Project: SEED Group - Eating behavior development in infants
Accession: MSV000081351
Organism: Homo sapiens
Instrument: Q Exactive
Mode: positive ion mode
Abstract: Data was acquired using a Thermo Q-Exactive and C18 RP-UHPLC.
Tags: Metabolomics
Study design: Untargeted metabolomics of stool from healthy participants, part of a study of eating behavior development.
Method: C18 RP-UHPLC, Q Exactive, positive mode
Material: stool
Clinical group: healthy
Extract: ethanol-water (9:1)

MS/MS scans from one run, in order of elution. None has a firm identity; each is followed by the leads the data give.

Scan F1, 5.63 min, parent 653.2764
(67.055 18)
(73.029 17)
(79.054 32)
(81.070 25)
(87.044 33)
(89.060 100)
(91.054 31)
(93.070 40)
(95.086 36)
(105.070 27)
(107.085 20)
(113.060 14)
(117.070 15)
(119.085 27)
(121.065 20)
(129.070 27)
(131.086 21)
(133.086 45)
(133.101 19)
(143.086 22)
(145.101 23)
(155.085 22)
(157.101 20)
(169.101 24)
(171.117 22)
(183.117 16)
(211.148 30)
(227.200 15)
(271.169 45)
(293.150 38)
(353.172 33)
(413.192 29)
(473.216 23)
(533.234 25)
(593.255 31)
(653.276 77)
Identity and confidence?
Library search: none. Candidate ion formulas, none certain: C25H50O17P+ 0.16. Mass differences fit C2H4O2 to 593.255. Fragments with one fitting formula: 171.117 C13H15+, 169.101 C13H13+, 157.101 C12H13+, 155.085 C12H11+, 145.101 C11H13+, 143.086 C11H11+, 131.086 C10H11+, 129.070 C10H9+, 121.065 C8H9O+, 119.085 C9H11+, 117.070 C9H9+, 113.060 C6H9O2+, 107.085 C8H11+, 105.070 C8H9+, 95.086 C7H11+, 93.070 C7H9+, 91.054 C7H7+, 89.060 C4H9O2+, 87.044 C4H7O2+, 81.070 C6H9+, 79.054 C6H7+, 73.029 C3H5O2+, 67.055 C5H7+.

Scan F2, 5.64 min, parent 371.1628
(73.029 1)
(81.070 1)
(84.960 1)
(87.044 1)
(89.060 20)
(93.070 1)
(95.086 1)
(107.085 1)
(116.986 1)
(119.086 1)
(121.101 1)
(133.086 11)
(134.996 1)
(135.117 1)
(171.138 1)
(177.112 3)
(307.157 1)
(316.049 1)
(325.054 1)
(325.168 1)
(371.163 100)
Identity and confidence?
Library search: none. Formula: undetermined. Fragments with one fitting formula: 171.138 C10H19O2+, 95.086 C7H11+, 93.070 C7H9+, 89.060 C4H9O2+, 87.044 C4H7O2+, 81.070 C6H9+, 73.029 C3H5O2+.

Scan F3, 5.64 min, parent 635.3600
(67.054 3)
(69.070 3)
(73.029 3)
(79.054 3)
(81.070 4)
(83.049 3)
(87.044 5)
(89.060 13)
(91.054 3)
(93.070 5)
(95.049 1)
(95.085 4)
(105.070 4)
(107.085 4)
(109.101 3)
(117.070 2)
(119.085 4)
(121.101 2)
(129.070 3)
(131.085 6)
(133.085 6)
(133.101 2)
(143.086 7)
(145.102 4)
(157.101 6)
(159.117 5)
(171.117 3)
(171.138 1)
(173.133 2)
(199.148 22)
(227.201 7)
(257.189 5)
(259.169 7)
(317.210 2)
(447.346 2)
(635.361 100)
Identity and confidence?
Ion C29H56NaO13+, likely [M+Na]+ of C29H56O13; structure open. Class: Carboxylic acids and derivatives. This ion alone may not settle the call.
Peak formulas, by exact mass: 67.054: C5H7+ | 69.070: C5H9+ | 73.029: C3H5O2+ | 79.054: C6H7+ | 81.070: C6H9+ | 83.049: C5H7O+ | 87.044: C4H7O2+ | 89.060: C4H9O2+ | 91.054: C7H7+ | 93.070: C7H9+ | 95.049: C6H7O+ | 95.085: C7H11+ | 105.070: C8H9+ | 107.085: C8H11+ | 109.101: C8H13+ | 117.070: C9H9+ | 119.085: C9H11+ | 121.101: C9H13+ | 129.070: C10H9+ | 131.085: C10H11+ | 143.086: C11H11+ | 145.102: C11H13+ | 157.101: C12H13+ | 159.117: C12H15+ | 171.117: C13H15+ | 171.138: C10H19O2+ | 173.133: C13H17+ | 199.148: C15H19+ | 227.201: C14H27O2+ | 257.189: C18H25O+ | 259.169: C17H23O2+ | 635.361: C29H56NaO13+ precursor

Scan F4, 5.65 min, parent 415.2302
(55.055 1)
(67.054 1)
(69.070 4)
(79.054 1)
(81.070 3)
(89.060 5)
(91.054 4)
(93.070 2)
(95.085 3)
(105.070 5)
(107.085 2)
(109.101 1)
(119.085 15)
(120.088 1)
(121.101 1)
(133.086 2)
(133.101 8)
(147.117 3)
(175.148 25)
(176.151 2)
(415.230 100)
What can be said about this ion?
Ion C21H35O8+, likely [M+H]+ of C21H34O8; structure open.
Peak formulas, by exact mass: 55.055: C4H7+ | 67.054: C5H7+ | 69.070: C5H9+ | 79.054: C6H7+ | 81.070: C6H9+ | 89.060: C4H9O2+ | 91.054: C7H7+ | 93.070: C7H9+ | 95.085: C7H11+ | 105.070: C8H9+ | 107.085: C8H11+ | 109.101: C8H13+ | 119.085: C9H11+ | 121.101: C9H13+ | 147.117: C11H15+ | 175.148: C13H19+ | 415.230: C21H35O8+ precursor
Candidates for C21H34O8 [M+H]+, with the chance of each: 11% CC(=O)OC(C)C=CC1=C(C)CC(OC2OC(CO)C(O)C(O)C2O)CC1(C)C (in silico) | 89% something else

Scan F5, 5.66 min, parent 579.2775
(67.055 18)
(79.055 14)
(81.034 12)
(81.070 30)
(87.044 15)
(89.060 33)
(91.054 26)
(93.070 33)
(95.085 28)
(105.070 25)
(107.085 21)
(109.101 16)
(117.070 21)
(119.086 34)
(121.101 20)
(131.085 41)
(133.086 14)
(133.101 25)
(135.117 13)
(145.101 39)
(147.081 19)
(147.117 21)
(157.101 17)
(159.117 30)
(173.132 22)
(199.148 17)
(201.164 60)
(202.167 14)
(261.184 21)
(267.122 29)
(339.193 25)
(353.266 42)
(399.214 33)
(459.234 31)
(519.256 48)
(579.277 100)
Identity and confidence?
Best ion formula, uncertain: C28H44NaO11+.
Peak formulas, by exact mass: 67.055: C5H7+ | 79.055: C6H7+ | 81.034: C5H5O+ | 81.070: C6H9+ | 87.044: C4H7O2+ | 89.060: C4H9O2+ | 91.054: C7H7+ | 93.070: C7H9+ | 95.085: C7H11+ | 105.070: C8H9+ | 107.085: C8H11+ | 109.101: C8H13+ | 117.070: C9H9+ | 119.086: C9H11+ | 121.101: C9H13+ | 131.085: C10H11+ | 135.117: C10H15+ | 145.101: C11H13+ | 147.081: C10H11O+ | 147.117: C11H15+ | 157.101: C12H13+ | 159.117: C12H15+ | 173.132: C13H17+ | 199.148: C15H19+ | 201.164: C15H21+ | 261.184: C17H25O2+ | 267.122: C14H19O5+ | 339.193: C20H28NaO3+ | 353.266: C19H38NaO4+ | 399.214: C22H32NaO5+ | 459.234: C24H36NaO7+ | 519.256: C26H40NaO9+ (loss of C2H4O2) | 579.277: C28H44NaO11+ precursor

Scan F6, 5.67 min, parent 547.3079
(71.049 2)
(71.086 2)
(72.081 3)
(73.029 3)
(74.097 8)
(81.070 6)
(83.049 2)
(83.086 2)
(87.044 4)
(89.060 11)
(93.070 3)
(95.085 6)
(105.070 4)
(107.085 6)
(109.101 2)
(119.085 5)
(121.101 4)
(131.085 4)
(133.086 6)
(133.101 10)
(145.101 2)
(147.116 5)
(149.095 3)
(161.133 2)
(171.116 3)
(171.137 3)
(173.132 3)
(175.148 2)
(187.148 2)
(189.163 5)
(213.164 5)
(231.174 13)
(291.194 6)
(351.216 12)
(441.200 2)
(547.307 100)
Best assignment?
Best ion formula, uncertain: C25H48NaO11+. This ion alone may not settle the call.
Peak formulas, by exact mass: 71.049: C4H7O+ | 71.086: C5H11+ | 73.029: C3H5O2+ | 81.070: C6H9+ | 83.049: C5H7O+ | 83.086: C6H11+ | 87.044: C4H7O2+ | 89.060: C4H9O2+ | 93.070: C7H9+ | 95.085: C7H11+ | 105.070: C8H9+ | 107.085: C8H11+ | 109.101: C8H13+ | 119.085: C9H11+ | 121.101: C9H13+ | 131.085: C10H11+ | 145.101: C11H13+ | 147.116: C11H15+ | 149.095: C10H13O+ | 161.133: C12H17+ | 171.116: C13H15+ | 171.137: C10H19O2+ | 173.132: C13H17+ | 175.148: C13H19+ | 187.148: C14H19+ | 189.163: C14H21+ | 213.164: C16H21+ | 231.174: C16H23O+ | 547.307: C25H48NaO11+ precursor

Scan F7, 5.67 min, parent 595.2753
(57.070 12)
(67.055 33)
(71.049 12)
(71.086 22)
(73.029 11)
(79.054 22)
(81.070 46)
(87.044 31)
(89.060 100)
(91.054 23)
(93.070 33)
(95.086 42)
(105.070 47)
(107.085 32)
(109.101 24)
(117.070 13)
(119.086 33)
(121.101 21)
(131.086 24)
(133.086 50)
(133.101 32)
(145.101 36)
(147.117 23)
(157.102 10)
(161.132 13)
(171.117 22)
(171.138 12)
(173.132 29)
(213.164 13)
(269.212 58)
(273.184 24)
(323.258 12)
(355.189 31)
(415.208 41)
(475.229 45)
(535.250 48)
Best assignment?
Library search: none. Formula: undetermined. Fragments with one fitting formula: 173.132 C13H17+, 171.138 C10H19O2+, 171.117 C13H15+, 161.132 C12H17+, 157.102 C12H13+, 147.117 C11H15+, 145.101 C11H13+, 131.086 C10H11+, 121.101 C9H13+, 119.086 C9H11+, 117.070 C9H9+, 109.101 C8H13+, 107.085 C8H11+, 105.070 C8H9+, 95.086 C7H11+, 93.070 C7H9+, 91.054 C7H7+, 89.060 C4H9O2+, 87.044 C4H7O2+, 81.070 C6H9+, 79.054 C6H7+, 73.029 C3H5O2+, 71.086 C5H11+, 71.049 C4H7O+, 67.055 C5H7+, 57.070 C4H9+.

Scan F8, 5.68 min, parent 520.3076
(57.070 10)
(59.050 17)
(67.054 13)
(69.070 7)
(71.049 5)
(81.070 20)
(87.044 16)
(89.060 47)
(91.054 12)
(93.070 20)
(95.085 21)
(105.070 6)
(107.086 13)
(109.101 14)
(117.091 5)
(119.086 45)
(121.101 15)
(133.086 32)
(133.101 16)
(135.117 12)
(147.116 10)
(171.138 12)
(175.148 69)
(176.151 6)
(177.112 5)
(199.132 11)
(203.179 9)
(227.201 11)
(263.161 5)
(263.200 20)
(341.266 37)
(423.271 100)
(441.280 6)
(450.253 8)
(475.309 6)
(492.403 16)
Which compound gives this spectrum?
Best ion formula, uncertain: C23H47NNaO10+. This ion alone may not settle the call.
Peak formulas, by exact mass: 57.070: C4H9+ | 59.050: C3H7O+ | 67.054: C5H7+ | 69.070: C5H9+ | 71.049: C4H7O+ | 81.070: C6H9+ | 87.044: C4H7O2+ | 89.060: C4H9O2+ | 91.054: C7H7+ | 93.070: C7H9+ | 95.085: C7H11+ | 105.070: C8H9+ | 107.086: C8H11+ | 109.101: C8H13+ | 117.091: C6H13O2+ | 119.086: C9H11+ | 121.101: C9H13+ | 135.117: C10H15+ | 147.116: C11H15+ | 171.138: C10H19O2+ | 175.148: C13H19+ | 177.112: C8H17O4+ | 199.132: C11H19O3+ | 203.179: C15H23+ | 227.201: C14H27O2+ | 263.200: C17H27O2+ | 341.266: C18H38NaO4+ | 441.280: C22H42NaO7+ (loss of CH5NO3)

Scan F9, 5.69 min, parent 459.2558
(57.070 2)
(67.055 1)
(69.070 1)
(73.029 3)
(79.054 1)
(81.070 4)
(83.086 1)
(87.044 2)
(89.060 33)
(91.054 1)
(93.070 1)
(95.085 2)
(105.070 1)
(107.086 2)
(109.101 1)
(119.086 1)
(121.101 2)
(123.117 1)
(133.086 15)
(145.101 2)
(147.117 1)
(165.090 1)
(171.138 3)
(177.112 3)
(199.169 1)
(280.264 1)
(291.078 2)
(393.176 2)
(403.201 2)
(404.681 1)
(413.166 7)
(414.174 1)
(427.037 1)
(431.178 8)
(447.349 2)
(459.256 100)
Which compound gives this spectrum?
Ion C21H40NaO9+, likely [M+Na]+ of C21H40O9; structure open. This ion alone may not settle the call.
Peak formulas, by exact mass: 57.070: C4H9+ | 73.029: C3H5O2+ | 81.070: C6H9+ | 87.044: C4H7O2+ | 89.060: C4H9O2+ | 95.085: C7H11+ | 107.086: C8H11+ | 109.101: C8H13+ | 121.101: C9H13+ | 123.117: C9H15+ | 145.101: C11H13+ | 171.138: C10H19O2+ | 177.112: C8H17O4+ | 459.256: C21H40NaO9+ precursor

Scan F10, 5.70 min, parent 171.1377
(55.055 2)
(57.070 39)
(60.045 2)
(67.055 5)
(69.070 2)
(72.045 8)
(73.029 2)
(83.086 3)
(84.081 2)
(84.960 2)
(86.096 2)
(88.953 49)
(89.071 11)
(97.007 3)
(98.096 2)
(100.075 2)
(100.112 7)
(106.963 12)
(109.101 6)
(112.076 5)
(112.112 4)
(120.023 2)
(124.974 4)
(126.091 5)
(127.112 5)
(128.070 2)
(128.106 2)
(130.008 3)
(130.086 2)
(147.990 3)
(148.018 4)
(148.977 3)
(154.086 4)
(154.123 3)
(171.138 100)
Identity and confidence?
The ion is C10H19O2+.

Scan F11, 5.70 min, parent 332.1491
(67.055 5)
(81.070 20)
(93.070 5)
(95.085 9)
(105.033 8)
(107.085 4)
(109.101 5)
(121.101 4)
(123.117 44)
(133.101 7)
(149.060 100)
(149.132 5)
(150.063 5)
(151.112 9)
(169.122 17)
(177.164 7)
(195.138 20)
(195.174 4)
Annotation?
Likely Diethylene glycol dibenzoate, O=C(OCCOCCOC(=O)c1ccccc1)c1ccccc1 (C18H18O5, [M+NH4]+).
Peak formulas, by exact mass: 67.055: C5H7+ | 81.070: C6H9+ | 93.070: C7H9+ | 95.085: C7H11+ | 105.033: C7H5O+ benzoyl | 107.085: C8H11+ | 109.101: C8H13+ | 121.101: C9H13+ | 123.117: C9H15+ | 149.060: C9H9O2+ (*CCOC(=O)c1ccccc1) | 149.132: C11H17+ | 151.112: C10H15O+ | 169.122: C10H17O2+ | 195.138: C12H19O2+
Candidates for C18H18O5 [M+NH4]+, with the chance of each: 88% Diethylene glycol dibenzoate, O=C(OCCOCCOC(=O)c1ccccc1)c1ccccc1 | 12% something else

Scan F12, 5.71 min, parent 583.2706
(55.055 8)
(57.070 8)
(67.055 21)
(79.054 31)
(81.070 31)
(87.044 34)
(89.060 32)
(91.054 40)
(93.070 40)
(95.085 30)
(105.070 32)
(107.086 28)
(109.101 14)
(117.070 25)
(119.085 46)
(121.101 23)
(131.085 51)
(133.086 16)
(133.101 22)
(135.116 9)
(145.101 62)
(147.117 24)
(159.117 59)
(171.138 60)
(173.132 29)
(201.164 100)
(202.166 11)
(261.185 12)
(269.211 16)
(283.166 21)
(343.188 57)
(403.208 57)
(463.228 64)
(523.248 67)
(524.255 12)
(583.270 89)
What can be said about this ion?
Ion C27H44NaO12+, likely [M+Na]+ of C27H44O12; structure open. This ion alone may not settle the call.
Peak formulas, by exact mass: 55.055: C4H7+ | 57.070: C4H9+ | 67.055: C5H7+ | 79.054: C6H7+ | 81.070: C6H9+ | 87.044: C4H7O2+ | 89.060: C4H9O2+ | 91.054: C7H7+ | 93.070: C7H9+ | 95.085: C7H11+ | 105.070: C8H9+ | 107.086: C8H11+ | 109.101: C8H13+ | 117.070: C9H9+ | 119.085: C9H11+ | 121.101: C9H13+ | 131.085: C10H11+ | 135.116: C10H15+ | 145.101: C11H13+ | 147.117: C11H15+ | 159.117: C12H15+ | 171.138: C10H19O2+ | 173.132: C13H17+ | 201.164: C15H21+ | 261.185: C17H25O2+ | 269.211: C16H29O3+ | 283.166: C17H24NaO2+ | 343.188: C19H28NaO4+ | 403.208: C21H32NaO6+ | 583.270: C27H44NaO12+ precursor

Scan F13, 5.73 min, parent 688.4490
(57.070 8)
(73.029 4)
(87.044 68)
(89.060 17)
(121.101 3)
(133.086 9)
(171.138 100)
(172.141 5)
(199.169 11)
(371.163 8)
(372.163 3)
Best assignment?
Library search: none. Formula: undetermined. Fragments with one fitting formula: 171.138 C10H19O2+, 89.060 C4H9O2+, 87.044 C4H7O2+, 57.070 C4H9+.

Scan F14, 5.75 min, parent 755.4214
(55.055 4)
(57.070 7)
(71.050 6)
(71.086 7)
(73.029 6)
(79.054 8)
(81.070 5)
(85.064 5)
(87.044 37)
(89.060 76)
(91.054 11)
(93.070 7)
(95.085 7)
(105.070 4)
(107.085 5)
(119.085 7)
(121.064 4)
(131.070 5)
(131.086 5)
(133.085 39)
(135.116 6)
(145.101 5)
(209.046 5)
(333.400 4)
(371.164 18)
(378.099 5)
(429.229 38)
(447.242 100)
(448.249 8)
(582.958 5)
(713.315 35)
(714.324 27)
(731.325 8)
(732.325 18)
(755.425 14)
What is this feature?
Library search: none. Formula: undetermined. Fragments with one fitting formula: 135.116 C10H15+, 119.085 C9H11+, 107.085 C8H11+, 95.085 C7H11+, 93.070 C7H9+, 91.054 C7H7+, 89.060 C4H9O2+, 87.044 C4H7O2+, 81.070 C6H9+, 79.054 C6H7+, 73.029 C3H5O2+, 71.086 C5H11+, 71.050 C4H7O+, 57.070 C4H9+.

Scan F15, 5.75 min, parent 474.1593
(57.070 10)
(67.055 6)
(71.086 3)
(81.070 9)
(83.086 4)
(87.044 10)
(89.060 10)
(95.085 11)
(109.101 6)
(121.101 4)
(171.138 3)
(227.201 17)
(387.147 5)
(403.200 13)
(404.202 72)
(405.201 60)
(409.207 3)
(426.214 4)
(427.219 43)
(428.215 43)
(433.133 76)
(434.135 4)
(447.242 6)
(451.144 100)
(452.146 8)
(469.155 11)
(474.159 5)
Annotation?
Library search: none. Formula: undetermined. Fragments with one fitting formula: 109.101 C8H13+, 95.085 C7H11+, 89.060 C4H9O2+, 87.044 C4H7O2+, 81.070 C6H9+, 67.055 C5H7+, 57.070 C4H9+.

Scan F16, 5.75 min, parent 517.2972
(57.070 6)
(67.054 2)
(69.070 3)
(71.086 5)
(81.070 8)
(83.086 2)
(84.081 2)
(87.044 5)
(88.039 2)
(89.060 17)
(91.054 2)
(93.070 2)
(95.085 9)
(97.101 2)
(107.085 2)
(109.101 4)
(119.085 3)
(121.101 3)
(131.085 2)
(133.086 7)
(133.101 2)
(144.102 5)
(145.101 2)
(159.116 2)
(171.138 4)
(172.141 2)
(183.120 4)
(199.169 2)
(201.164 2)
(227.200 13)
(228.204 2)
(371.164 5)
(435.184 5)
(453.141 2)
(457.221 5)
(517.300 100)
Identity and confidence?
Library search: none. Formula: undetermined. Fragments with one fitting formula: 159.116 C12H15+, 145.101 C11H13+, 144.102 C7H14NO2+, 131.085 C10H11+, 121.101 C9H13+, 119.085 C9H11+, 109.101 C8H13+, 107.085 C8H11+, 97.101 C7H13+, 95.085 C7H11+, 93.070 C7H9+, 91.054 C7H7+, 89.060 C4H9O2+, 88.039 C3H6NO2+, 87.044 C4H7O2+, 84.081 C5H10N+, 83.086 C6H11+, 81.070 C6H9+, 71.086 C5H11+, 69.070 C5H9+, 67.054 C5H7+, 57.070 C4H9+.
